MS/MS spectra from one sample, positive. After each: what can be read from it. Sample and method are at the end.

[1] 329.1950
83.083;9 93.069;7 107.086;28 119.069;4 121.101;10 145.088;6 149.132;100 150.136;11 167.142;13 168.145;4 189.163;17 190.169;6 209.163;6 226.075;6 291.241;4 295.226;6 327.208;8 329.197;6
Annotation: C17H29O6+; most likely C17H28O6 as [M+H]+. No structure assigned. Eluted at 318 s.
Peaks: 93.069 C7H9+ | 107.086 C8H11+ | 119.069 C5H11O3+ | 121.101 C9H13+ | 149.132 C11H17+ loss of C6H12O6 | 189.163 C14H21+ loss of C3H8O6 | 329.197 precursor

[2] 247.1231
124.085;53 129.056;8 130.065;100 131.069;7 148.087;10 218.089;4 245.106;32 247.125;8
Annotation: Tentatively 3,3'-Diindolylmethane, c1ccc2c(Cc3c[nH]c4ccccc34)c[nH]c2c1 (C17H14N2, [M+H]+). Class: Indoles and derivatives. Eluted at 322 s.
Peaks: 130.065 C9H8N+ loss of C8H7N | 247.125 precursor
Chance of each structure for C17H14N2 [M+H]+: 3,3'-Diindolylmethane, c1ccc2c(Cc3c[nH]c4ccccc34)c[nH]c2c1: 0.68 | 4-(1H-indol-4-ylmethyl)-1H-indole, c1cc(Cc2cccc3[nH]ccc23)c2cc[nH]c2c1: 0.05 | 1-(2H-isoindol-1-ylmethyl)-2H-isoindole, c1ccc2c(Cc3[nH]cc4ccccc34)[nH]cc2c1: 0.04 | 2-(1H-indol-2-ylmethyl)-1H-indole, c1ccc2[nH]c(Cc3cc4ccccc4[nH]3)cc2c1: 0.04 | 5-(1H-indol-5-ylmethyl)-1H-indole, c1cc2cc(Cc3ccc4[nH]ccc4c3)ccc2[nH]1: 0.04 | none of these: 0.15

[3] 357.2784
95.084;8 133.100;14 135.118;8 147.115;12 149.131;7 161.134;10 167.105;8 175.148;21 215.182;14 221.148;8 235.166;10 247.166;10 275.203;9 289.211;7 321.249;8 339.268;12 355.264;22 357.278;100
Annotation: The ion is C24H37O2+. Eluted at 328 s.

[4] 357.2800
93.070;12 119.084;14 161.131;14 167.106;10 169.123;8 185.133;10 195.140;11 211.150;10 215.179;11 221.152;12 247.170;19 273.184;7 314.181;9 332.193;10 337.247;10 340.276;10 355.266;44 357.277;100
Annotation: The ion is C24H37O2+. A better scan would help confirm this. Eluted at 329 s.

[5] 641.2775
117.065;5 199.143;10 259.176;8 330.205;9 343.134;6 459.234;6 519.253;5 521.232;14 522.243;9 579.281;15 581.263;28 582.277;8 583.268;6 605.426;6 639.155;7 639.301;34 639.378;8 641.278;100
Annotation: Best ion formula, uncertain: C29H46NaO14+. A better scan would help confirm this. Eluted at 320 s.

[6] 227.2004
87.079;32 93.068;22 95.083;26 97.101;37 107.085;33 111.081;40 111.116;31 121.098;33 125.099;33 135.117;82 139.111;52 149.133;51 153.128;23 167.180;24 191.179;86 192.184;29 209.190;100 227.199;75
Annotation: [M+H]+ of C14H26O2; a weak lead is delta-Tetradecalactone, CCCCCCCCCC1CCCC(=O)O1 or something close to it. Eluted at 323 s.
Peaks: 97.101 C7H13+ loss of C7H14O2 | 107.085 C8H11+ loss of C6H16O2 | 111.081 C7H11O+ loss of C7H16O | 111.116 C8H15+ loss of C6H12O2 | 139.111 C9H15O+ loss of C5H12O | 149.133 C11H17+ loss of C3H10O2 | 167.180 C12H23+ loss of C2H4O2 | 191.179 C14H23+ loss of 2 H2O | 209.190 C14H25O+ loss of H2O | 227.199 precursor
Chance of each structure for C14H26O2 [M+H]+: delta-Tetradecalactone, CCCCCCCCCC1CCCC(=O)O1: 0.36 | gamma-Tetradecalactone, CCCCCCCCCCC1CCC(=O)O1: 0.07 | 8-heptyloxocan-2-one, CCCCCCCC1CCCCCC(=O)O1: 0.04 | none of these: 0.53

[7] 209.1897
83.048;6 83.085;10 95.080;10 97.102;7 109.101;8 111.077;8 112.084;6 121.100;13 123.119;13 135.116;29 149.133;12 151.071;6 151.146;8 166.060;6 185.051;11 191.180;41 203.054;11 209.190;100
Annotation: The ion is C14H25O+. Eluted at 324 s.
Peaks: 83.085 C6H11+ loss of C8H14O | 97.102 C7H13+ loss of C7H12O | 109.101 C8H13+ loss of C6H12O | 121.100 C9H13+ loss of C5H12O | 135.116 C10H15+ loss of C4H10O | 149.133 C11H17+ loss of C3H8O | 191.180 C14H23+ loss of H2O | 209.190 precursor

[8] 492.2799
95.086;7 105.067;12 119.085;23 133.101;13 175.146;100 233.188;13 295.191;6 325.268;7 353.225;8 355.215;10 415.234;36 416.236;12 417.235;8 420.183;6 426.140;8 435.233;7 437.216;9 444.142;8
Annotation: The ion is C23H42NO10+. A better scan would help confirm this. Eluted at 329 s.

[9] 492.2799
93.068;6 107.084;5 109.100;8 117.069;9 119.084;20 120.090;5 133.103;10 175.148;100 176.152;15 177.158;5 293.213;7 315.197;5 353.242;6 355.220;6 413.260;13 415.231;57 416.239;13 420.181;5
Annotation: C23H42NO10+; most likely C23H38O10 as [M+NH4]+. No structure assigned. Class: Carboxylic acids and derivatives. Eluted at 331 s.
Peaks: 109.100 C8H13+ | 117.069 C9H9+ | 175.148 C13H19+ | 315.197 C20H27O3+ loss of C3H15NO7 | 415.231 C21H35O8+ loss of C2H7NO2 | 416.239 C21H36O8+•
Chance of each structure for C23H38O10 [M+NH4]+: (4,6,7,9-tetraacetyloxy-5-propyldecan-2-yl) acetate, CCCC(C(CC(C)OC(C)=O)OC(C)=O)C(OC(C)=O)C(CC(C)OC(C)=O)OC(C)=O: 0.09 | CCCC(CC(CC(CC(CC(C)OC(C)=O)OC(C)=O)OC(C)=O)OC(C)=O)OC(C)=O (in silico): 0.05 | none of these: 0.86

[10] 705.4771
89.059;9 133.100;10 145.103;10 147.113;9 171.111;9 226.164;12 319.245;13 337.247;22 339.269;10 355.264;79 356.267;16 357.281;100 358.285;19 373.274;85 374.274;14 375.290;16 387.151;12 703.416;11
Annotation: Small ions: 89.059 C4H9O2+. Eluted at 328 s.

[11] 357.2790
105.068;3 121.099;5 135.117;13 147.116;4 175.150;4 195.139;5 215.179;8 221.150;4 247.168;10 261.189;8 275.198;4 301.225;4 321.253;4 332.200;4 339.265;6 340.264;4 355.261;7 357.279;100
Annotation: The ion is C24H37O2+. Eluted at 327 s.

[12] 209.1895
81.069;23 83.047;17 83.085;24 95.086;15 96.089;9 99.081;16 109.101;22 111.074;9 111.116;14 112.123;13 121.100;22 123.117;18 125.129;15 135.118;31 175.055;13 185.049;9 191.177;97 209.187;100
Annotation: Small ions: 123.117 C9H15+, 111.116 C8H15+, 109.101 C8H13+, 99.081 C6H11O+, 95.086 C7H11+, 83.085 C6H11+, 81.069 C6H9+. Eluted at 325 s.

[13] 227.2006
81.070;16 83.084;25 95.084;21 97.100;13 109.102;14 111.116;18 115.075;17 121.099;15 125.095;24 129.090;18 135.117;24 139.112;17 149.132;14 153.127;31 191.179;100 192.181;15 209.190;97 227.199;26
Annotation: [M+H]+ of C14H26O2; a weak lead is delta-Tetradecalactone, CCCCCCCCCC1CCCC(=O)O1 or something close to it. Eluted at 325 s.
Peaks: 81.070 C6H9+ loss of C8H18O2 | 115.075 C6H11O2+ loss of C8H16 | 125.095 C8H13O+ loss of C6H14O | 129.090 C7H13O2+ loss of C7H14 | 139.112 C9H15O+ loss of C5H12O | 149.132 C11H17+ loss of C3H10O2 | 153.127 C10H17O+ loss of C4H10O | 191.179 C14H23+ loss of 2 H2O | 209.190 C14H25O+ loss of H2O | 227.199 precursor
Chance of each structure for C14H26O2 [M+H]+: delta-Tetradecalactone, CCCCCCCCCC1CCCC(=O)O1: 0.36 | gamma-Tetradecalactone, CCCCCCCCCCC1CCC(=O)O1: 0.07 | 8-heptyloxocan-2-one, CCCCCCCC1CCCCCC(=O)O1: 0.04 | none of these: 0.53

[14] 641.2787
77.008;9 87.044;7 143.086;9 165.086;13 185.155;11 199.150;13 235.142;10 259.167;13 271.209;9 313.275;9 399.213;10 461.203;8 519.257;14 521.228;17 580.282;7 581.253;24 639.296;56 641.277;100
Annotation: Best ion formula, uncertain: C29H46NaO14+. A better scan would help confirm this. Eluted at 322 s.

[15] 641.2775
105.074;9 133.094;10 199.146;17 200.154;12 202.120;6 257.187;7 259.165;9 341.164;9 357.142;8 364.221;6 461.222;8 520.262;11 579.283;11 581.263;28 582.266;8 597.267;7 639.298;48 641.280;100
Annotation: Best ion formula, uncertain: C29H46NaO14+. A better scan would help confirm this. Eluted at 321 s.

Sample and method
Source: Homo sapiens
Acquired on: maXis impact HD
Material: stool (fecal swab)
Extract: 90% ethanol-water
Method: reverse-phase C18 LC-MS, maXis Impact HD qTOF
Title: American Gut Phase 1 - Metabolomics
MassIVE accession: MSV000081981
